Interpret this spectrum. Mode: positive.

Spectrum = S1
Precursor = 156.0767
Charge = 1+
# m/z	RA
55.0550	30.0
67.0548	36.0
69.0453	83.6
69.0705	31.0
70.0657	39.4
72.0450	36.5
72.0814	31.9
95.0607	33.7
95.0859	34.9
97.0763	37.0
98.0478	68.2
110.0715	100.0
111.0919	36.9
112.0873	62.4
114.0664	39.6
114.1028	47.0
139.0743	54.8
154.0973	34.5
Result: Likely formula C6H9N3O2 ([M+H]+, ion C6H10N3O2+). Estimated probability 0.71. RT 321 s.
Assigned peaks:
139.0743 C6H9N3O+•
114.0664 C4H8N3O+ loss of C2H2O
112.0873 C5H10N3+ loss of CO2
110.0715 C5H8N3+ loss of CH2O2
97.0763 C5H9N2+ loss of CHNO2
95.0607 C5H7N2+ loss of CH3NO2
72.0814 C4H10N+ loss of C2N2O2
72.0450 C3H6NO+ loss of C3H4N2O
70.0657 C4H8N+ loss of C2H2N2O2
69.0705 C5H9+ loss of CHN3O2
69.0453 C3H5N2+ loss of C3H5NO2
67.0548 C5H7+ loss of CH3N3O2
55.0550 C4H7+

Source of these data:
Organism: Mus musculus
MS platform: Q Exactive
Preparation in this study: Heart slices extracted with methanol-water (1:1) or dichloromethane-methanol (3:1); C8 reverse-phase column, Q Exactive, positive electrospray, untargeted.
Extract: methanol-water (1:1)
Material: heart slices
Method: C8 column, positive mode, Q Exactive
Latitude and longitude as deposited: 35.19 N, 97.44 W
Data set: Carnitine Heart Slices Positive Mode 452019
